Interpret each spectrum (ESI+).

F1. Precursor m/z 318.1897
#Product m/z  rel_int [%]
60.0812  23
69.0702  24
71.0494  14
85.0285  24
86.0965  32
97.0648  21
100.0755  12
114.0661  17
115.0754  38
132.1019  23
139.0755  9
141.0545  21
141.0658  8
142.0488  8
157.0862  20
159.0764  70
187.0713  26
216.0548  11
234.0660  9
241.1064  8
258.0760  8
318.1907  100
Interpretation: Fragments with one fitting formula: 157.0862 C8H13O3+, 141.0658 C6H9N2O2+, 141.0545 C7H9O3+, 132.1019 C6H14NO2+, 115.0754 C6H11O2+, 114.0661 C4H8N3O+, 100.0755 C5H10NO+, 97.0648 C6H9O+, 86.0965 C5H12N+, 85.0285 C4H5O2+, 71.0494 C4H7O+, 69.0702 C5H9+, 60.0812 C3H10N+. Elutes at 0.9 min.

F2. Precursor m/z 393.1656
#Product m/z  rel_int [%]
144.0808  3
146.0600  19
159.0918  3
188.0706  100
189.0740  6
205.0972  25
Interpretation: Formula candidates: C20H29N2O2S2+ (score 0.65, explains 100%). The first would be C20H28N2O2S2 as [M+H]+. Assuming C20H29N2O2S2+: assigned ions: 205.0972 C11H13N2O2+, 188.0706 C11H10NO2+, 146.0600 C9H8NO+. Elutes at 0.9 min.

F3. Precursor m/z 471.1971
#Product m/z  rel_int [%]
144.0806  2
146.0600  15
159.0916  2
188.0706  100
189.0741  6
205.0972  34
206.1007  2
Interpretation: No annotation. Elutes at 0.9 min.

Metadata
Source: Homo sapiens
Acquired on: Q Exactive
This injection: method: C18 RP-UHPLC, positive mode, Q Exactive; material: urine; clinical group: no diabetes, overweight
Dataset: IIN - Seed Urine Data
Repository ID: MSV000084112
